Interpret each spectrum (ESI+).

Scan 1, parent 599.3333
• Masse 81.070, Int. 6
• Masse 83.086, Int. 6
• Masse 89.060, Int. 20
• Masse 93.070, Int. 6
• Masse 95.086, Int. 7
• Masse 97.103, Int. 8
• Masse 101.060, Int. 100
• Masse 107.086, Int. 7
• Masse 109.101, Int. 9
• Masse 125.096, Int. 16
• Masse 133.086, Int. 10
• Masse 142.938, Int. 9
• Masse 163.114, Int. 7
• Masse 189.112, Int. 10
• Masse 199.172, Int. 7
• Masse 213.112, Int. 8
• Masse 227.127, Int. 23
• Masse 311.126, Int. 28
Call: Small ions: 133.086 C6H13O3+, 125.096 C8H13O+, 109.101 C8H13+, 107.086 C8H11+, 101.060 C5H9O2+, 95.086 C7H11+, 93.070 C7H9+, 89.060 C4H9O2+, 83.086 C6H11+, 81.070 C6H9+. Often a marker: 89.060 (polyethylene glycol unit); isomers are possible. Formula candidates: C31H52O9P+, score 0.27. Observed at 4.9 min.

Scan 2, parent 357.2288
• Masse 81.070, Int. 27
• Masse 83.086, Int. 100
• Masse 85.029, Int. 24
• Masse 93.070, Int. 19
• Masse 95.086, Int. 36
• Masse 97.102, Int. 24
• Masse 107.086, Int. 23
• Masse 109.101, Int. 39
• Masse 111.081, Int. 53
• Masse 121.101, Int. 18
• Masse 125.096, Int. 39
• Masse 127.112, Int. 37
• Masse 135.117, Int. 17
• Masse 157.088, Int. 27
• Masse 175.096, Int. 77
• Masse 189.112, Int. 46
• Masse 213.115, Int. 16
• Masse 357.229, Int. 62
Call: Small ions: 135.117 C10H15+, 127.112 C8H15O+, 125.096 C8H13O+, 121.101 C9H13+, 111.081 C7H11O+, 109.101 C8H13+, 107.086 C8H11+, 97.102 C7H13+, 95.086 C7H11+, 93.070 C7H9+, 85.029 C4H5O2+, 83.086 C6H11+, 81.070 C6H9+. Observed at 5.0 min.

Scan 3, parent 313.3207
• Masse 86.097, Int. 2
• Masse 268.263, Int. 100 [C17H34NO+]
• Masse 269.266, Int. 23
• Masse 313.321, Int. 65 [C19H41N2O+ (precursor)]
Call: [M+H]+ of C19H40N2O; probably N-[3-(dimethylamino)propyl]tetradecanamide, CCCCCCCCCCCCCC(=O)NCCCN(C)C or a near isomer. Observed at 5.0 min.
Possible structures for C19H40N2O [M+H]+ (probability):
N-[3-(dimethylamino)propyl]tetradecanamide, CCCCCCCCCCCCCC(=O)NCCCN(C)C: 0.81
none of these: 0.19

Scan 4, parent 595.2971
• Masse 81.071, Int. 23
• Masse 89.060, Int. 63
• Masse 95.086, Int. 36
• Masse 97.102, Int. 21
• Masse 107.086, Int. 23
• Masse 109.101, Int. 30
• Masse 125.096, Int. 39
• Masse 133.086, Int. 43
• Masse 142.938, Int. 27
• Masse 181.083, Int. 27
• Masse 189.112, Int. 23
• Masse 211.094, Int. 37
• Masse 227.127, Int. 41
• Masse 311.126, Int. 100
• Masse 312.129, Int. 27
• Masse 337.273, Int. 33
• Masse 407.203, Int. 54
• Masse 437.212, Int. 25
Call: Small ions: 133.086 C6H13O3+, 125.096 C8H13O+, 109.101 C8H13+, 107.086 C8H11+, 97.102 C7H13+, 95.086 C7H11+, 89.060 C4H9O2+. Often a marker: 133.086 (polyethylene glycol unit), 89.060 (polyethylene glycol unit); isomers are possible. Observed at 5.0 min.

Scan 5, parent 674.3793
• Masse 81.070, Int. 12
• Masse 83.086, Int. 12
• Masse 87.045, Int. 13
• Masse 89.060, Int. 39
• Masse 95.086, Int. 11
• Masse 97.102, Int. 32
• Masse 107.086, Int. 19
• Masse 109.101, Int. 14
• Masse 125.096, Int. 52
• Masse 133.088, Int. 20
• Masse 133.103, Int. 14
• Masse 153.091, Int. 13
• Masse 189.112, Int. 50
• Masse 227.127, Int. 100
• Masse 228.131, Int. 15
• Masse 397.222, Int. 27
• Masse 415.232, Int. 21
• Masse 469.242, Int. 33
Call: Small ions: 125.096 C8H13O+, 109.101 C8H13+, 107.086 C8H11+, 97.102 C7H13+, 95.086 C7H11+, 89.060 C4H9O2+, 87.045 C4H7O2+, 83.086 C6H11+, 81.070 C6H9+. Often a marker: 89.060 (polyethylene glycol unit); isomers are possible. Observed at 5.0 min.

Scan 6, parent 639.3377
• Masse 87.045, Int. 16 [C4H7O2+]
• Masse 89.060, Int. 51 [C4H9O2+]
• Masse 93.070, Int. 13 [C7H9+]
• Masse 95.086, Int. 14 [C7H11+]
• Masse 97.102, Int. 16 [C7H13+]
• Masse 102.068, Int. 12
• Masse 107.086, Int. 15 [C8H11+]
• Masse 109.101, Int. 15 [C8H13+]
• Masse 125.096, Int. 27 [C8H13O+]
• Masse 133.086, Int. 33 [C6H13O3+]
• Masse 177.115, Int. 12
• Masse 189.115, Int. 15
• Masse 211.094, Int. 16 [C9H16NaO4+]
• Masse 227.131, Int. 27
• Masse 268.263, Int. 35
• Masse 329.316, Int. 16
• Masse 451.230, Int. 17 [C22H36NaO8+]
• Masse 639.333, Int. 100 [C31H52NaO12+ (precursor)]
Call: Best ion formula, uncertain: C31H52NaO12+. Observed at 5.0 min.

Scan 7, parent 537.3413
• Masse 81.070, Int. 60 [C6H9+]
• Masse 89.060, Int. 85
• Masse 93.070, Int. 53 [C7H9+]
• Masse 95.050, Int. 40 [C6H7O+]
• Masse 95.086, Int. 84 [C7H11+]
• Masse 97.103, Int. 56
• Masse 105.070, Int. 44 [C8H9+]
• Masse 107.086, Int. 79 [C8H11+]
• Masse 109.101, Int. 97 [C8H13+]
• Masse 111.081, Int. 44 [C7H11O+]
• Masse 119.086, Int. 48 [C9H11+]
• Masse 121.101, Int. 47 [C9H13+]
• Masse 123.081, Int. 63 [C8H11O+]
• Masse 125.096, Int. 100 [C8H13O+]
• Masse 133.086, Int. 44
• Masse 149.096, Int. 43 [C10H13O+]
• Masse 189.114, Int. 42
• Masse 227.127, Int. 48 [C12H19O4+]
Call: Best ion formula, uncertain: C30H49O8+. Another ion of the same compound would help confirm this. Observed at 5.0 min.

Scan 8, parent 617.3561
• Masse 89.060, Int. 50 [C4H9O2+]
• Masse 97.102, Int. 49 [C7H13+]
• Masse 107.086, Int. 27 [C8H11+]
• Masse 121.101, Int. 20 [C9H13+]
• Masse 125.096, Int. 71 [C8H13O+]
• Masse 133.086, Int. 26 [C6H13O3+]
• Masse 139.112, Int. 25 [C9H15O+]
• Masse 153.091, Int. 25 [C9H13O2+]
• Masse 189.112, Int. 69 [C9H17O4+]
• Masse 203.127, Int. 24 [C10H19O4+]
• Masse 227.127, Int. 100 [C12H19O4+]
• Masse 241.143, Int. 34 [C13H21O4+]
• Masse 268.263, Int. 87
• Masse 290.245, Int. 57
• Masse 329.316, Int. 34
• Masse 351.298, Int. 72
• Masse 411.237, Int. 37 [C22H35O7+]
• Masse 429.248, Int. 35 [C22H37O8+]
Call: Best ion formula, uncertain: C31H53O12+. Observed at 5.0 min.

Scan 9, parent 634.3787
• Masse 87.045, Int. 22 [C4H7O2+]
• Masse 89.060, Int. 71 [C4H9O2+]
• Masse 97.102, Int. 44 [C7H13+]
• Masse 107.086, Int. 24 [C8H11+]
• Masse 121.101, Int. 25 [C9H13+]
• Masse 125.096, Int. 67 [C8H13O+]
• Masse 133.086, Int. 43 [C6H13O3+]
• Masse 139.112, Int. 26 [C9H15O+]
• Masse 189.112, Int. 64 [C9H17O4+]
• Masse 203.127, Int. 30 [C10H19O4+]
• Masse 227.127, Int. 100 [C12H19O4+]
• Masse 241.143, Int. 48 [C13H21O4+]
• Masse 397.222, Int. 25 [C21H33O7+]
• Masse 411.237, Int. 57 [C22H35O7+]
• Masse 415.232, Int. 31 [C21H35O8+]
• Masse 429.248, Int. 60 [C22H37O8+]
• Masse 581.330, Int. 26 [C31H49O10+]
• Masse 599.341, Int. 29 [C31H51O11+]
Call: Best ion formula, uncertain: C31H56NO12+. Observed at 5.0 min.

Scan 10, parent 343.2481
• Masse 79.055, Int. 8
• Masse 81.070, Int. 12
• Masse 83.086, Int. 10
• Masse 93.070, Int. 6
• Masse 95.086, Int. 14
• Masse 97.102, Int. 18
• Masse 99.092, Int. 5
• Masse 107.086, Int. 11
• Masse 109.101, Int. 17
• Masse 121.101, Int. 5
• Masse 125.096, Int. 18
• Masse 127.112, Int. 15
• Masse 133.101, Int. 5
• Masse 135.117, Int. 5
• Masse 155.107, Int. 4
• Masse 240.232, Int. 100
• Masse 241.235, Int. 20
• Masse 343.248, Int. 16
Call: Best ion formula, uncertain: C19H35O5+. A better scan would help confirm this. Observed at 5.0 min.

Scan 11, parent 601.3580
• Masse 81.070, Int. 25 [C6H9+]
• Masse 87.045, Int. 21 [C4H7O2+]
• Masse 89.060, Int. 67 [C4H9O2+]
• Masse 95.086, Int. 23 [C7H11+]
• Masse 97.102, Int. 43 [C7H13+]
• Masse 101.060, Int. 31 [C5H9O2+]
• Masse 107.086, Int. 32 [C8H11+]
• Masse 109.101, Int. 33 [C8H13+]
• Masse 123.080, Int. 25 [C8H11O+]
• Masse 125.096, Int. 79 [C8H13O+]
• Masse 133.087, Int. 42
• Masse 133.103, Int. 37
• Masse 151.112, Int. 32 [C10H15O+]
• Masse 153.091, Int. 20 [C9H13O2+]
• Masse 189.112, Int. 65 [C9H17O4+]
• Masse 227.127, Int. 100 [C12H19O4+]
• Masse 253.142, Int. 27
• Masse 397.221, Int. 32 [C21H33O7+]
Call: Best ion formula, uncertain: C31H53O11+. Another ion of the same compound would help confirm this. Observed at 5.0 min.

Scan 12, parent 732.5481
• Masse 81.070, Int. 13 [C6H9+]
• Masse 87.045, Int. 26 [C4H7O2+]
• Masse 89.060, Int. 84 [C4H9O2+]
• Masse 95.086, Int. 12 [C7H11+]
• Masse 97.102, Int. 19 [C7H13+]
• Masse 107.087, Int. 14
• Masse 109.101, Int. 12 [C8H13+]
• Masse 115.076, Int. 18 [C6H11O2+]
• Masse 117.091, Int. 100 [C6H13O2+]
• Masse 125.096, Int. 26 [C8H13O+]
• Masse 133.086, Int. 51 [C6H13O3+]
• Masse 175.133, Int. 40 [C9H19O3+]
• Masse 177.112, Int. 15 [C8H17O4+]
• Masse 189.112, Int. 23 [C9H17O4+]
• Masse 227.127, Int. 33 [C12H19O4+]
• Masse 233.174, Int. 14 [C12H25O4+]
• Masse 369.227, Int. 13 [C20H33O6+]
• Masse 447.346, Int. 13
Call: [M+NH4]+ of C36H74O13; best candidate, uncertain: PPG (12), CC(O)COC(C)COC(C)COC(C)COC(C)COC(C)COC(C)COC(C)COC(C)COC(C)COC(C)COC(C)CO. Likely class: Organooxygen compounds. Observed at 5.0 min.
Possible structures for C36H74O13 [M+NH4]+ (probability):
PPG (12), CC(O)COC(C)COC(C)COC(C)COC(C)COC(C)COC(C)COC(C)COC(C)COC(C)COC(C)COC(C)CO: 0.66
OCCCOCCCOCCCOCCCOCCCOCCCOCCCOCCCOCCCOCCCOCCCOCCCO: 0.05
none of these: 0.29

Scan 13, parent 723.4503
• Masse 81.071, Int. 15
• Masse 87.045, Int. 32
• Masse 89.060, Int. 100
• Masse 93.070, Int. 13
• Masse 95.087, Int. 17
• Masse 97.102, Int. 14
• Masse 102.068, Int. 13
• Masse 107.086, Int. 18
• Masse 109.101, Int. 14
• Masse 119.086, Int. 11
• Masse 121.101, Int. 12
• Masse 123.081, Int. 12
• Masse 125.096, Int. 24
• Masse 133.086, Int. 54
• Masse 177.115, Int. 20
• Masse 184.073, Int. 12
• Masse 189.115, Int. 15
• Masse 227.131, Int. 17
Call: Small ions: 133.086 C6H13O3+, 125.096 C8H13O+, 123.081 C8H11O+, 121.101 C9H13+, 119.086 C9H11+, 109.101 C8H13+, 107.086 C8H11+, 97.102 C7H13+, 93.070 C7H9+, 89.060 C4H9O2+, 87.045 C4H7O2+. Often a marker: 133.086 (polyethylene glycol unit), 89.060 (polyethylene glycol unit); isomers are possible. Observed at 5.0 min.

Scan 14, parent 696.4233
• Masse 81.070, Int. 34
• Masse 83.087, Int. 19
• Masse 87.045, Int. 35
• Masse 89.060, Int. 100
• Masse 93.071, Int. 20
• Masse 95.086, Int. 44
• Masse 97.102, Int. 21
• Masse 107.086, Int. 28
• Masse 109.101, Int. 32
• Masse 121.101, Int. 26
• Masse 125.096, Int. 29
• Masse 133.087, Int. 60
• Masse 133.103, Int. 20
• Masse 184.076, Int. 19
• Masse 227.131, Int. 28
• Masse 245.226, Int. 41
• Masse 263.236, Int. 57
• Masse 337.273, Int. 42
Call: Small ions: 125.096 C8H13O+, 121.101 C9H13+, 109.101 C8H13+, 107.086 C8H11+, 97.102 C7H13+, 95.086 C7H11+, 89.060 C4H9O2+, 87.045 C4H7O2+, 81.070 C6H9+. Often a marker: 89.060 (polyethylene glycol unit); isomers are possible. Observed at 5.0 min.

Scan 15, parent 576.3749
• Masse 81.070, Int. 22 [C6H9+]
• Masse 83.086, Int. 26 [C6H11+]
• Masse 89.060, Int. 35 [C4H9O2+]
• Masse 95.086, Int. 21 [C7H11+]
• Masse 97.101, Int. 58 [C7H13+]
• Masse 107.086, Int. 28 [C8H11+]
• Masse 109.101, Int. 65 [C8H13+]
• Masse 125.096, Int. 100 [C8H13O+]
• Masse 171.101, Int. 21 [C9H15O3+]
• Masse 173.117, Int. 29 [C9H17O3+]
• Masse 189.112, Int. 96 [C9H17O4+]
• Masse 227.127, Int. 91 [C12H19O4+]
• Masse 245.138, Int. 32 [C12H21O5+]
• Masse 369.226, Int. 55 [C20H33O6+]
• Masse 371.242, Int. 30 [C20H35O6+]
• Masse 387.237, Int. 28 [C20H35O7+]
• Masse 399.237, Int. 60 [C21H35O7+]
• Masse 541.336, Int. 48 [C29H49O9+]
Call: Best ion formula, uncertain: C29H54NO10+. Observed at 5.0 min.

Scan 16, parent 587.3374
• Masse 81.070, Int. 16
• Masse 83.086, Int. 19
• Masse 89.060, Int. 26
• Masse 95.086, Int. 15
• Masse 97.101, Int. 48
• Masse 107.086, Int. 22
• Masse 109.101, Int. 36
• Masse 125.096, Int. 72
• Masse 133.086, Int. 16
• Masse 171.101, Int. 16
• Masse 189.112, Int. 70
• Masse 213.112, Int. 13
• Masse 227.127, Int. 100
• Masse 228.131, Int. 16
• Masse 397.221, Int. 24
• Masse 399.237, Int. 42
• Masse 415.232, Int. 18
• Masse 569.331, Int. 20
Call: Small ions: 133.086 C6H13O3+, 125.096 C8H13O+, 109.101 C8H13+, 107.086 C8H11+, 97.101 C7H13+, 95.086 C7H11+, 89.060 C4H9O2+, 83.086 C6H11+, 81.070 C6H9+. Often a marker: 133.086 (polyethylene glycol unit), 89.060 (polyethylene glycol unit); isomers are possible. Observed at 5.0 min.

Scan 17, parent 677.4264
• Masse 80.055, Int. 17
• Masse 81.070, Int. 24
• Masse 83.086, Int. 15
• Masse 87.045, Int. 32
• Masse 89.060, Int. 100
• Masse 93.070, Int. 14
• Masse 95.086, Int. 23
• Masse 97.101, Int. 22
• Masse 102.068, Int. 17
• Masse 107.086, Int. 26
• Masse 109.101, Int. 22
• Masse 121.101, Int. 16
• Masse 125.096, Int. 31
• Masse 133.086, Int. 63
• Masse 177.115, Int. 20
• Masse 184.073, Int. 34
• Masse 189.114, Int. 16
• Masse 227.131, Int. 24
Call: Small ions: 133.086 C6H13O3+, 125.096 C8H13O+, 121.101 C9H13+, 109.101 C8H13+, 107.086 C8H11+, 97.101 C7H13+, 95.086 C7H11+, 93.070 C7H9+, 89.060 C4H9O2+, 87.045 C4H7O2+, 83.086 C6H11+, 81.070 C6H9+. Often a marker: 133.086 (polyethylene glycol unit), 89.060 (polyethylene glycol unit); isomers are possible. Observed at 5.0 min.

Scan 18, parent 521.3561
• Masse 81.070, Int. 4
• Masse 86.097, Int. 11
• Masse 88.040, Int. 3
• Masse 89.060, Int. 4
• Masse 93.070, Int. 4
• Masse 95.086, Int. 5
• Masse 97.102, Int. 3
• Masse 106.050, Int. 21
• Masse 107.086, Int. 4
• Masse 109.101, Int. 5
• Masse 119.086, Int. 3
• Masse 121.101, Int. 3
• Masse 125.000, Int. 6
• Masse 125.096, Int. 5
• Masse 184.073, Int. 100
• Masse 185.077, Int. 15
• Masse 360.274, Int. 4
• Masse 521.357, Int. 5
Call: Small ions: 125.096 C8H13O+, 106.050 C3H8NO3+, 86.097 C5H12N+. Formula candidates: C29H49N2O6+, score 0.09. Observed at 5.0 min.

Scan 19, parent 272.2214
• Masse 81.070, Int. 3
• Masse 83.086, Int. 3
• Masse 85.102, Int. 5 [C6H13+]
• Masse 90.055, Int. 100 [C3H8NO2+]
• Masse 91.059, Int. 4
• Masse 95.086, Int. 10 [C7H11+]
• Masse 109.101, Int. 7 [C8H13+]
• Masse 183.174, Int. 13 [C12H23O+]
• Masse 184.177, Int. 2
• Masse 212.201, Int. 5 [C13H26NO+]
• Masse 254.211, Int. 24 [C15H28NO2+]
• Masse 255.214, Int. 5
• Masse 272.222, Int. 7 [C15H30NO3+ (precursor)]
Call: [M+H]+ of C15H29NO3; probably 2-(dodecanoylamino)propanoic acid, CCCCCCCCCCCC(=O)NC(C)C(=O)O or a near isomer. Likely class: Carboxylic acids and derivatives. Observed at 5.0 min.
Possible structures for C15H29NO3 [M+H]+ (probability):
2-(dodecanoylamino)propanoic acid, CCCCCCCCCCCC(=O)NC(C)C(=O)O: 0.40
N-Dodecanoyl-N-methylglycine, CCCCCCCCCCCC(=O)N(C)CC(=O)O: 0.17
none of these: 0.43

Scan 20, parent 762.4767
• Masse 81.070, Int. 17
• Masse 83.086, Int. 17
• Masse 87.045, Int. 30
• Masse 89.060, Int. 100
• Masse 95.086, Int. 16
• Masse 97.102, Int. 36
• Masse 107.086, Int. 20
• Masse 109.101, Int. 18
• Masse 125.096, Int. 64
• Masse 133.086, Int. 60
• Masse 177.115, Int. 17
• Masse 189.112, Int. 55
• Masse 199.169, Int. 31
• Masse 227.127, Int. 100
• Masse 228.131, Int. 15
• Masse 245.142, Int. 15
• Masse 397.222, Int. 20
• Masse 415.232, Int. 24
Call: Small ions: 133.086 C6H13O3+, 125.096 C8H13O+, 109.101 C8H13+, 107.086 C8H11+, 97.102 C7H13+, 95.086 C7H11+, 89.060 C4H9O2+, 87.045 C4H7O2+, 83.086 C6H11+, 81.070 C6H9+. Often a marker: 133.086 (polyethylene glycol unit), 89.060 (polyethylene glycol unit); isomers are possible. Observed at 5.0 min.

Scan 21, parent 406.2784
• Masse 81.070, Int. 8 [C6H9+]
• Masse 95.086, Int. 9 [C7H11+]
• Masse 97.102, Int. 18 [C7H13+]
• Masse 107.086, Int. 12 [C8H11+]
• Masse 109.101, Int. 12 [C8H13+]
• Masse 125.096, Int. 33 [C8H13O+]
• Masse 127.112, Int. 20 [C8H15O+]
• Masse 171.102, Int. 9 [C9H15O3+]
• Masse 189.112, Int. 33 [C9H17O4+]
• Masse 201.148, Int. 100 [C11H21O3+]
• Masse 202.151, Int. 13
• Masse 227.127, Int. 43
• Masse 245.138, Int. 53 [C12H21O5+]
• Masse 246.141, Int. 9
• Masse 302.224, Int. 11
• Masse 304.221, Int. 12
• Masse 371.243, Int. 37 [C20H35O6+]
• Masse 372.246, Int. 11
Call: Best ion formula, uncertain: C20H40NO7+. Observed at 5.0 min.

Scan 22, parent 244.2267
• Masse 79.055, Int. 4 [C6H7+]
• Masse 81.070, Int. 13 [C6H9+]
• Masse 83.086, Int. 20 [C6H11+]
• Masse 85.102, Int. 23 [C6H13+]
• Masse 95.086, Int. 34 [C7H11+]
• Masse 97.102, Int. 38 [C7H13+]
• Masse 107.086, Int. 12 [C8H11+]
• Masse 109.101, Int. 26 [C8H13+]
• Masse 123.117, Int. 6 [C9H15+]
• Masse 125.096, Int. 45 [C8H13O+]
• Masse 135.080, Int. 4
• Masse 171.102, Int. 8
• Masse 183.174, Int. 14 [C12H23O+]
• Masse 189.112, Int. 40
• Masse 226.216, Int. 29 [C14H28NO+]
• Masse 227.200, Int. 91 [C14H27O2+]
• Masse 228.204, Int. 17
• Masse 244.227, Int. 100 [C14H30NO2+ (precursor)]
Call: Tentatively N-lauroylethanolamine, CCCCCCCCCCCC(=O)NCCO or a related isomer (C14H29NO2, [M+H]+). Observed at 5.0 min.

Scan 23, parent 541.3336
• Masse 81.070, Int. 25 [C6H9+]
• Masse 83.086, Int. 23 [C6H11+]
• Masse 89.060, Int. 27 [C4H9O2+]
• Masse 95.086, Int. 23 [C7H11+]
• Masse 97.102, Int. 68 [C7H13+]
• Masse 107.086, Int. 32 [C8H11+]
• Masse 109.101, Int. 78 [C8H13+]
• Masse 125.096, Int. 100 [C8H13O+]
• Masse 153.091, Int. 19 [C9H13O2+]
• Masse 171.101, Int. 17 [C9H15O3+]
• Masse 173.117, Int. 20 [C9H17O3+]
• Masse 189.112, Int. 93 [C9H17O4+]
• Masse 199.169, Int. 22 [C12H23O2+]
• Masse 227.127, Int. 66 [C12H19O4+]
• Masse 353.232, Int. 22 [C20H33O5+]
• Masse 369.226, Int. 53
• Masse 399.237, Int. 38
• Masse 541.337, Int. 33 [C27H50NaO9+ (precursor)]
Call: Best ion formula, uncertain: C27H50NaO9+. The call may need more than this one scan. Observed at 5.1 min.
Possible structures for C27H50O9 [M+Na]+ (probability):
CCCCCCCCC(CC(=O)O)OC(=O)CC(CCCCCCC)OC1OC(C)C(O)C(O)C1O (in silico): 0.09
CCCCCCCC(CC(=O)OC)OC(=O)CC(CCCCCCC)OC1OC(C)C(O)C(O)C1O (in silico): 0.03
none of these: 0.88

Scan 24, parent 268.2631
• Masse 79.055, Int. 3 [C6H7+]
• Masse 81.070, Int. 10 [C6H9+]
• Masse 83.086, Int. 5 [C6H11+]
• Masse 85.102, Int. 5 [C6H13+]
• Masse 93.070, Int. 5 [C7H9+]
• Masse 95.086, Int. 14 [C7H11+]
• Masse 97.065, Int. 4 [C6H9O+]
• Masse 97.101, Int. 4 [C7H13+]
• Masse 107.086, Int. 5 [C8H11+]
• Masse 109.101, Int. 8 [C8H13+]
• Masse 121.101, Int. 7 [C9H13+]
• Masse 123.117, Int. 3 [C9H15+]
• Masse 133.101, Int. 3 [C10H13+]
• Masse 135.117, Int. 6 [C10H15+]
• Masse 149.132, Int. 3
• Masse 209.190, Int. 4 [C14H25O+]
• Masse 251.200, Int. 6
• Masse 268.263, Int. 100 [C17H34NO+ (precursor)]
Call: Best ion formula, uncertain: C17H34NO+. The call may need more than this one scan. Observed at 5.1 min.

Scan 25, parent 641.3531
• Masse 81.070, Int. 11 [C6H9+]
• Masse 83.086, Int. 10 [C6H11+]
• Masse 89.060, Int. 38 [C4H9O2+]
• Masse 95.086, Int. 15 [C7H11+]
• Masse 97.101, Int. 24 [C7H13+]
• Masse 107.086, Int. 18 [C8H11+]
• Masse 109.101, Int. 12 [C8H13+]
• Masse 125.096, Int. 38 [C8H13O+]
• Masse 133.086, Int. 23 [C6H13O3+]
• Masse 135.117, Int. 16 [C10H15+]
• Masse 163.112, Int. 24 [C11H15O+]
• Masse 189.112, Int. 30 [C9H17O4+]
• Masse 227.127, Int. 100 [C12H19O4+]
• Masse 228.131, Int. 15
• Masse 397.221, Int. 28 [C21H33O7+]
• Masse 415.232, Int. 12 [C21H35O8+]
• Masse 453.248, Int. 23 [C24H37O8+]
• Masse 623.339, Int. 12
Call: Likely formula C33H52O12 ([M+H]+, ion C33H53O12+). Observed at 5.1 min.

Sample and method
Listed for the study as a whole: Homo sapiens, environmental samples
Acquired on: Orbitrap (Q-Exactive)
Preparation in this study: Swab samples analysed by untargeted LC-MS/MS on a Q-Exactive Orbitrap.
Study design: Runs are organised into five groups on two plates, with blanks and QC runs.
Material: swab
MassIVE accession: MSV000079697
